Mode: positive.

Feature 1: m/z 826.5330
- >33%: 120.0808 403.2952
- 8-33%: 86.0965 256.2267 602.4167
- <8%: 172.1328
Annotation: Fragments with one fitting formula: 120.0808 C8H10N+, 86.0965 C5H12N+. Elutes at 395 s.

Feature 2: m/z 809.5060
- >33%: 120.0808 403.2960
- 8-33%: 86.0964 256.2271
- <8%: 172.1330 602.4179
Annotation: Fragments with one fitting formula: 120.0808 C8H10N+, 86.0964 C5H12N+. Elutes at 395 s.

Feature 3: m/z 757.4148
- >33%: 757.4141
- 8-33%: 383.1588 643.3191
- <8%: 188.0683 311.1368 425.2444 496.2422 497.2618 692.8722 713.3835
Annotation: C41H58N4NaO8+; most likely C41H58N4O8 as [M+Na]+. No structure assigned. Class: Peptidomimetics. Another ion of the same compound would help confirm this. (p = 0.89). Elutes at 397 s.
Assigned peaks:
188.0683 = C9H11NNaO2+
757.4141 = C41H58N4NaO8+ (precursor)

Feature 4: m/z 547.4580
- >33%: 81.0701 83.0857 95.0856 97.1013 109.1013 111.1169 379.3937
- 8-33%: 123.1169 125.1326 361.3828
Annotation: Tentative composition C31H63O7+. (p = 0.64). Elutes at 403 s.
Assigned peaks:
81.0701 = C6H9+
83.0857 = C6H11+
95.0856 = C7H11+
97.1013 = C7H13+
109.1013 = C8H13+
111.1169 = C8H15+
123.1169 = C9H15+
125.1326 = C9H17+
379.3937 = C26H51O+

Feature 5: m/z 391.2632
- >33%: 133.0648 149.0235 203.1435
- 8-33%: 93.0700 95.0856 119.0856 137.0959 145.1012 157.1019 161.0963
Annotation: Tentative composition C27H35O2+. (p = 0.61). Elutes at 409 s.
Possible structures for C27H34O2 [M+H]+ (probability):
CC(C=CC=O)=CC=CC=C(C)C=CC=C(C)C=CC1=C(C)C(=O)CCC1(C)C (in silico) 21%
other 79%
Assigned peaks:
93.0700 = C7H9+
95.0856 = C7H11+
119.0856 = C9H11+
133.0648 = C9H9O+
137.0959 = C9H13O+
145.1012 = C11H13+
157.1019 = C12H13+
161.0963 = C11H13O+
203.1435 = C14H19O+

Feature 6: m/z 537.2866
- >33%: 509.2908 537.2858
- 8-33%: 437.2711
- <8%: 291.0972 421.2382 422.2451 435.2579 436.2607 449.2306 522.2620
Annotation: C33H37N4O3+; most likely C33H36N4O3 as [M+H]+. No structure assigned. Class: Tetrapyrroles and derivatives. (p = 0.71). Elutes at 410 s.
Possible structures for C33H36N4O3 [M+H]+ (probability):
C=Cc1c(C)c2[nH]c1=CC1=NC(=Cc3[nH]c4c(c3C)C(=O)OC(=O)C4C3N=C(C=2)C(C)C3CCC)C(CC)=C1C 13%
C=Cc1c(C)c2cc3nc(c(C)c4nc(cc5[nH]c(cc1[nH]2)c(C)c5CC)C(C)=C4)C(CCC(=O)OC=O)C3C 10%
C=Cc1c2[nH]c(c1C)C=C1NC(=C3CC(=O)OC(=O)c4c3[nH]c(c4C)C=c3[nH]c(c(C)c3CC)=C2)C(CC)C1C 4%
other 73%
Assigned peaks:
421.2382 = C28H29N4+
422.2451 = C25H32N3O3+
437.2711 = C29H33N4+
509.2908 = C32H37N4O2+ (loss of CO)
522.2620 = C32H34N4O3+•
537.2858 = C33H37N4O3+ (precursor)

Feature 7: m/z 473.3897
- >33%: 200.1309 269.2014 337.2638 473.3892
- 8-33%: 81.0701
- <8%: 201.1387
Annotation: Tentative formulas, best first: C33H49N2+ (score 0.87, explains 82%). If C33H49N2+: fragments: 337.2638 C23H33N2+, 269.2014 C18H25N2+, 201.1387 C13H17N2+, 81.0701 C6H9+. Elutes at 411 s.

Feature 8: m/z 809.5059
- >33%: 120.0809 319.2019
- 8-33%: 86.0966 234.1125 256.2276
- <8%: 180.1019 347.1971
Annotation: Fragments with one fitting formula: 120.0809 C8H10N+, 86.0966 C5H12N+. Elutes at 416 s.

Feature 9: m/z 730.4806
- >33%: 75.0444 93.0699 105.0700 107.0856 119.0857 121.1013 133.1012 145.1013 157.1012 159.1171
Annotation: Fragments with one fitting formula: 159.1171 C12H15+, 157.1012 C12H13+, 145.1013 C11H13+, 133.1012 C10H13+, 121.1013 C9H13+, 119.0857 C9H11+, 107.0856 C8H11+, 105.0700 C8H9+, 93.0699 C7H9+, 75.0444 C3H7O2+. Tentative formulas, best first: C42H69NO7P+ (score 0.30, explains 100%). Elutes at 416 s.

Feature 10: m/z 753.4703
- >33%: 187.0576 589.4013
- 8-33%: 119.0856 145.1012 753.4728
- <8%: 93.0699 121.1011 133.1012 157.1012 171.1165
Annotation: C46H66NaO7+; most likely C46H66O7 as [M+Na]+. No structure assigned. Class: Prenol lipids. (p = 0.71). Elutes at 417 s.
Possible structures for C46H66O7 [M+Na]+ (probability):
Myxoxanthophyll, CC(C=CC=C(C)C=CC=C(C)C=CC(OC1OC(C)C(O)C(O)C1O)C(C)(C)O)=CC=CC=C(C)C=CC=C(C)C=CC1=C(C)CC(O)CC1(C)C 16%
other 84%
Assigned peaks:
93.0699 = C7H9+
119.0856 = C9H11+
121.1011 = C9H13+
133.1012 = C10H13+
145.1012 = C11H13+
157.1012 = C12H13+
171.1165 = C13H15+
187.0576 = C6H12NaO5+
589.4013 = C40H54NaO2+
753.4728 = C46H66NaO7+ (precursor)

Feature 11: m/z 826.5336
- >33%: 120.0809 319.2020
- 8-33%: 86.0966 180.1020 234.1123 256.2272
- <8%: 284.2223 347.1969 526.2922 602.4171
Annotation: Fragments with one fitting formula: 120.0809 C8H10N+, 86.0966 C5H12N+. Elutes at 418 s.

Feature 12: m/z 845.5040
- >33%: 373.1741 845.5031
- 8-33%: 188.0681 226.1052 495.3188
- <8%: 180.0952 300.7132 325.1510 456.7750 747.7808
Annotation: Tentative composition C46H70N4NaO9+. Another ion of the same compound would help confirm this. (p = 0.69). Elutes at 426 s.
Assigned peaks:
188.0681 = C9H11NNaO2+
226.1052 = C9H17NNaO4+
845.5031 = C46H70N4NaO9+ (precursor)

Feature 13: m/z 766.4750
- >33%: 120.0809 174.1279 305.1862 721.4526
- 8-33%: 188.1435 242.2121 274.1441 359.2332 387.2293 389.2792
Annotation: Tentative composition C42H64N5O8+. Another ion of the same compound would help confirm this. (p = 0.66). Elutes at 427 s.
Assigned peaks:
120.0809 = C8H10N+
174.1279 = C12H16N+
188.1435 = C13H18N+
242.2121 = C14H28NO2+
274.1441 = C16H20NO3+
305.1862 = C17H25N2O3+
359.2332 = C21H31N2O3+
387.2293 = C22H31N2O4+
389.2792 = C23H37N2O3+
721.4526 = C41H61N4O7+ (loss of CH3NO)

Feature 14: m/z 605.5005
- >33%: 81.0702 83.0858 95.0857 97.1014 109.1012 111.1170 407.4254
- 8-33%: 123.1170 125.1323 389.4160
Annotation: [M+H]+ of C34H68O8; a weak lead is CC(O)CCCCCCCCCCCCCCCCCCCCCCCC(O)CCOC1OC(CO)C(O)C(O)C1O or something close to it. Class: Fatty Acyls. (p = 0.65). Elutes at 434 s.
Possible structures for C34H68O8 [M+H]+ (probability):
CC(O)CCCCCCCCCCCCCCCCCCCCCCCC(O)CCOC1OC(CO)C(O)C(O)C1O 65%
CC(CCCCCCCCCCCCCCCCCCCCCCCC(O)CCO)OC1OC(CO)C(O)C(O)C1O (in silico) 3%
other 32%
Assigned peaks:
81.0702 = C6H9+
83.0858 = C6H11+
95.0857 = C7H11+
97.1014 = C7H13+
109.1012 = C8H13+
111.1170 = C8H15+
123.1170 = C9H15+
125.1323 = C9H17+
407.4254 = C28H55O+

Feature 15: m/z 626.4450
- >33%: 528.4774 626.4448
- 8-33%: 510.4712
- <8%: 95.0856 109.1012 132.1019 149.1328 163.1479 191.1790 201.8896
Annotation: Tentative composition C35H64NO6S+. (p = 0.66). Elutes at 448 s.
Possible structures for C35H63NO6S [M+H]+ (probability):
CC(CCC(OS(=O)(=O)O)C(O)C(O)CN)C1CCC2(C)C1CCC1(C)C2CCC2C3(C)CCCC(C)(C)C3CCC21C (in silico) 9%
CC(CCC(O)C(O)C(CN)OS(=O)(=O)O)C1CCC2(C)C1CCC1(C)C2CCC2C3(C)CCCC(C)(C)C3CCC21C (in silico) 6%
other 85%
Assigned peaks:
95.0856 = C7H11+
109.1012 = C8H13+
132.1019 = C6H14NO2+
149.1328 = C11H17+
163.1479 = C12H19+
191.1790 = C14H23+
510.4712 = C32H64NOS+
528.4774 = C35H62NO2+ (loss of H2O4S)
626.4448 = C35H64NO6S+ (precursor)

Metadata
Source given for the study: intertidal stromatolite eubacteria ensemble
Acquired on: Q Exactive
Preparation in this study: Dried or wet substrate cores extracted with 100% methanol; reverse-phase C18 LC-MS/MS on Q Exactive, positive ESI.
Sample: method: C18 reverse phase, positive ESI, Q Exactive; core depth: bottom; time: day 2; extract: methanol (100%); setting: Middle of pool; material: stromatolite substrate core
Project: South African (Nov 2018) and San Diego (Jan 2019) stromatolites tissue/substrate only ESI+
